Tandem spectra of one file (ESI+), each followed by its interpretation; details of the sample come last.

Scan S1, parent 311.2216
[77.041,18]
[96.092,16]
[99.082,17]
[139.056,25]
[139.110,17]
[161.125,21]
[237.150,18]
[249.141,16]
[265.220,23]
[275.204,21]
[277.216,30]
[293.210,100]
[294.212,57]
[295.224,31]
Neutral losses: H2O to 293.210. The ion is C18H31O4+. A better scan would help confirm this. Much of the strong signal is not assigned to this ion. It comes off at 5.7 min.

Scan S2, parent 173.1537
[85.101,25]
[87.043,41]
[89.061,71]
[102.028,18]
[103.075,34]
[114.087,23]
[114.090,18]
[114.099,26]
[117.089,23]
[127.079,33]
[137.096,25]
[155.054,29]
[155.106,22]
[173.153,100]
Fragment formulas: 103.075 C5H11O2+, 87.043 C4H7O2+. Likely formula C10H20O2 ([M+H]+, ion C10H21O2+). It comes off at 5.7 min.

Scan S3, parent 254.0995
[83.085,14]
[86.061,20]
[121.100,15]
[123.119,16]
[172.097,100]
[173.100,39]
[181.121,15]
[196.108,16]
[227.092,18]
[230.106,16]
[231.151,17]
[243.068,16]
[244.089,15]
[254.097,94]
By mass alone: 83.085 C6H11+. Formula: undetermined. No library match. It comes off at 5.7 min.

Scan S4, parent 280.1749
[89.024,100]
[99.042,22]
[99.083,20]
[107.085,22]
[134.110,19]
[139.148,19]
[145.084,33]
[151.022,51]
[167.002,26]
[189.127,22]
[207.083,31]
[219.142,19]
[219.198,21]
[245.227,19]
By mass alone: 89.024 C3H5O3+. Formula: undetermined. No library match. It comes off at 5.7 min.

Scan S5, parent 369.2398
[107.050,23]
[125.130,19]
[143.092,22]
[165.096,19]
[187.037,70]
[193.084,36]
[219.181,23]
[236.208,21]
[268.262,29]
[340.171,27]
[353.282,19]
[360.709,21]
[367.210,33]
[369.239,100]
By mass alone: 143.092 C5H11N4O+. Formula: undetermined. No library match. It comes off at 5.7 min.

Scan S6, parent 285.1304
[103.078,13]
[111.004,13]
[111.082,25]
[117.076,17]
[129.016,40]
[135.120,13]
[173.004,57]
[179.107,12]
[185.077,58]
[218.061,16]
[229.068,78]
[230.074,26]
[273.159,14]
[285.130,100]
Neutral losses: C4H8 to 229.068. Ion formula probably C12H22NaO6+. A better scan would help confirm this. It comes off at 5.7 min.

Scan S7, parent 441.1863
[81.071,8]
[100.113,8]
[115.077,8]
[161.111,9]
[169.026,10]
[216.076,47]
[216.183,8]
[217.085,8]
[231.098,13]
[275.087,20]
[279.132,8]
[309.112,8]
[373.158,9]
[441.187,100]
Neutral losses: C6H10O5 to 279.132. By mass alone: 100.113 C6H14N+. Formula: undetermined. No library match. It comes off at 5.8 min.

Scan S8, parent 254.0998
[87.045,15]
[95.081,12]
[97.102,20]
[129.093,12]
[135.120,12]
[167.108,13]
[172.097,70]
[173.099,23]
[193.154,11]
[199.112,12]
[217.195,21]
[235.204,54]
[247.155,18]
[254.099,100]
By mass alone: 97.102 C7H13+, 87.045 C4H7O2+. Formula: undetermined. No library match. It comes off at 5.8 min.

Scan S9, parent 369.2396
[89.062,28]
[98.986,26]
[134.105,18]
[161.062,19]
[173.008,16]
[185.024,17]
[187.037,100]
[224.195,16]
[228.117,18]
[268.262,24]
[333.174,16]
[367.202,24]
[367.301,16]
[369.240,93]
Formula: undetermined. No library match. It comes off at 5.8 min.

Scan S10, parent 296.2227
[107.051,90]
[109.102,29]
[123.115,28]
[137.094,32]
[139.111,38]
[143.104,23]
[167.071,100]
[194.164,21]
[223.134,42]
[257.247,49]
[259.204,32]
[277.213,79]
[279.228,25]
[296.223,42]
Fragment formulas: 223.134 C13H19O3+, 167.071 C9H11O3+, 139.111 C9H15O+. Ion formula probably C17H30NO3+. Much of the strong signal is not assigned to this ion. It comes off at 5.8 min.

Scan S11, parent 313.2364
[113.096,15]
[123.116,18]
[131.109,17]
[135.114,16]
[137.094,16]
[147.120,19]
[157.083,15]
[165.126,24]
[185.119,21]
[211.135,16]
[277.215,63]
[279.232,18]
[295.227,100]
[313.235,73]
Neutral losses: H2O to 295.227, 2 H2O to 277.215. Peaks explained: 295.227 C18H31O3+, 277.215 C18H29O2+, 123.116 C9H15+. Ion formula probably C18H33O4+. It comes off at 5.8 min.

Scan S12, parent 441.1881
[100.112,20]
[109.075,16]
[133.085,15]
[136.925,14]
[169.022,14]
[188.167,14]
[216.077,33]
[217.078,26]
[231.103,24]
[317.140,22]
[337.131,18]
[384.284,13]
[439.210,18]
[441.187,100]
The ion is C23H30NaO7+. A better scan would help confirm this. Much of the strong signal is not assigned to this ion. It comes off at 5.8 min.

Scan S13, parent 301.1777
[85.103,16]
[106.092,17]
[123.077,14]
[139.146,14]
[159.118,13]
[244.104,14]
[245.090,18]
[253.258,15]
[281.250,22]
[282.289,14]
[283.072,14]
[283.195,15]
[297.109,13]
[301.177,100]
Ion formula probably C17H26NaO3+. This ion alone may not settle the call. Much of the strong signal is not assigned to this ion. It comes off at 5.8 min.

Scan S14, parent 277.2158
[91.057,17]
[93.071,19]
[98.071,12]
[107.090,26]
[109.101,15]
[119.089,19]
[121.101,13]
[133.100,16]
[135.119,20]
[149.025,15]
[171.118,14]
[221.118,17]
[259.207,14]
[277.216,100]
Main product ions: 259.207 C18H27O+, 133.100 C10H13+, 109.101 C8H13+, 93.071 C7H9+. The ion is C18H29O2+. It comes off at 5.8 min.

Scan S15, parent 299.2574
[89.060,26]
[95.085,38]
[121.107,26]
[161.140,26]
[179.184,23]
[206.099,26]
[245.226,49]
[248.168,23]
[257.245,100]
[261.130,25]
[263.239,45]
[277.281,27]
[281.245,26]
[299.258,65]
Neutral losses: C2H2O to 257.245, 3 H2O to 245.226. Fragments: 245.226 C18H29+, 95.085 C7H11+. Ion formula probably C18H35O3+. Much of the strong signal is not assigned to this ion. It comes off at 5.8 min.

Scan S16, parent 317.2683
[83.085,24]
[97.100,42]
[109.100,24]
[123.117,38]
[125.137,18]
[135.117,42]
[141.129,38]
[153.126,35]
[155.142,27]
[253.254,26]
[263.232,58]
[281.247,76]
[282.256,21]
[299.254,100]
Neutral losses: 2 H2O to 281.247. The ion is C18H37O4+. A better scan would help confirm this. It comes off at 5.8 min.

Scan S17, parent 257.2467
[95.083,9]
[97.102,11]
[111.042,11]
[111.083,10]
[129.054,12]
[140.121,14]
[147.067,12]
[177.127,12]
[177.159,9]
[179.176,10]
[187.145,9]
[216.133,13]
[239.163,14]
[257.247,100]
Ion formula probably C16H33O2+. A better scan would help confirm this. It comes off at 5.8 min.

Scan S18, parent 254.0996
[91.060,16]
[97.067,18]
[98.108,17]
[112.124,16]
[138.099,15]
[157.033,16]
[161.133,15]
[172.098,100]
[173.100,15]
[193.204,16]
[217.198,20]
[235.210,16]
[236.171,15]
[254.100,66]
By mass alone: 172.098 C8H14NO3+. Formula: undetermined. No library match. It comes off at 5.8 min.

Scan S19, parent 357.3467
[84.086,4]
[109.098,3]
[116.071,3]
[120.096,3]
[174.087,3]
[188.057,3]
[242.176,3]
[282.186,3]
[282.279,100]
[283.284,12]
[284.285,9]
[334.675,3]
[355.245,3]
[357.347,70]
Ion formula probably C21H45N2O2+. Confidence 0.81. It comes off at 5.8 min.

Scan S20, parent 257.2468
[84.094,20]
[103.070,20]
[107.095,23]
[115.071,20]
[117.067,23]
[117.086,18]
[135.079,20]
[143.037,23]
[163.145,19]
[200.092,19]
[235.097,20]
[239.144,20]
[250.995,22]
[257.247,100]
Ion formula probably C16H33O2+. A better scan would help confirm this. Much of the strong signal is not assigned to this ion. It comes off at 5.9 min.

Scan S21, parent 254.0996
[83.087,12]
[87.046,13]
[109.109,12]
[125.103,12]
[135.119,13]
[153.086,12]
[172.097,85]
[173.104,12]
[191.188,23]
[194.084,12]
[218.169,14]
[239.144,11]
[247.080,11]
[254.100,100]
Ion formula probably C10H17NNaO5+. It comes off at 5.9 min.

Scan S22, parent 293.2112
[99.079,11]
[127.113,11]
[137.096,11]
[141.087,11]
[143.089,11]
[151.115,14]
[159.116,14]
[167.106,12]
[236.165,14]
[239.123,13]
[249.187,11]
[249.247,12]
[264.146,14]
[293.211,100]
Fragments: 167.106 C10H15O2+, 159.116 C12H15+, 137.096 C9H13O+, 127.113 C8H15O+. Ion formula probably C18H29O3+. It comes off at 5.9 min.

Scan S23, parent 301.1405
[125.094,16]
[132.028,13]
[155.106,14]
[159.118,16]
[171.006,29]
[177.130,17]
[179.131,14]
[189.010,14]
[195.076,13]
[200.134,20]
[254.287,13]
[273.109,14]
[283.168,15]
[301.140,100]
Neutral losses: C2H4 to 273.109. The ion is C16H22NaO4+. This ion alone may not settle the call. It comes off at 5.9 min.

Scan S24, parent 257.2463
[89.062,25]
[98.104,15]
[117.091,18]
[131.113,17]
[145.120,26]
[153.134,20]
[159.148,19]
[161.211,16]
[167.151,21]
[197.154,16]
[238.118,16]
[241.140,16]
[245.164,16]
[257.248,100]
Ion formula probably C16H33O2+. A better scan would help confirm this. Much of the strong signal is not assigned to this ion. It comes off at 5.9 min.

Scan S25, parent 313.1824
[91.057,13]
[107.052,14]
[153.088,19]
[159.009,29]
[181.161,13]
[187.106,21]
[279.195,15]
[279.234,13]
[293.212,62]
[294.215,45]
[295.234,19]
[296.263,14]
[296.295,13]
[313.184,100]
Neutral losses: H2S to 279.195. Formula: undetermined. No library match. It comes off at 5.9 min.

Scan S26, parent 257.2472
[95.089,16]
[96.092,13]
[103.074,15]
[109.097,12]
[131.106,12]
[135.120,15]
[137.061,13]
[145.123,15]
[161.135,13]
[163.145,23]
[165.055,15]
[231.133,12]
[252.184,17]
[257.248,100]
Fragment formulas: 145.123 C8H17O2+, 103.074 C5H11O2+. Ion formula probably C16H33O2+. It comes off at 5.9 min.

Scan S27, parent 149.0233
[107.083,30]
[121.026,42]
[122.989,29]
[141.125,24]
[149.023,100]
Ion formula probably C8H5O3+. It comes off at 5.9 min.

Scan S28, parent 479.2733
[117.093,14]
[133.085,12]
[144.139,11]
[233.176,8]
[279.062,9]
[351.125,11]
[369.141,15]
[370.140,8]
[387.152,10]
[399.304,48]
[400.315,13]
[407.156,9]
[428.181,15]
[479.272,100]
Neutral losses: HPO3 to 399.304. By mass alone: 144.139 C8H18NO+. Formula: undetermined. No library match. It comes off at 5.9 min.

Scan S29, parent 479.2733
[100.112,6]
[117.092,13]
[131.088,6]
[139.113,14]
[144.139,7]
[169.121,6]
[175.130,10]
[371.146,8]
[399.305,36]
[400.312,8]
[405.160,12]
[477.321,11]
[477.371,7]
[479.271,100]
Neutral losses: HPO3 to 399.305. By mass alone: 144.139 C8H18NO+, 139.113 C9H15O+, 117.092 C6H13O2+, 100.112 C6H14N+. Formula: undetermined. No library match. It comes off at 6.0 min.

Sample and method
Source: Homo sapiens
Acquired on: maXis
Preparation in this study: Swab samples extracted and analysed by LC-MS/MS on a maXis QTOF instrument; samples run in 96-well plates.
Sample: material: skin of right hand
Study: Amazon skin and environmental samples
Keywords: Amazon, skin, environment
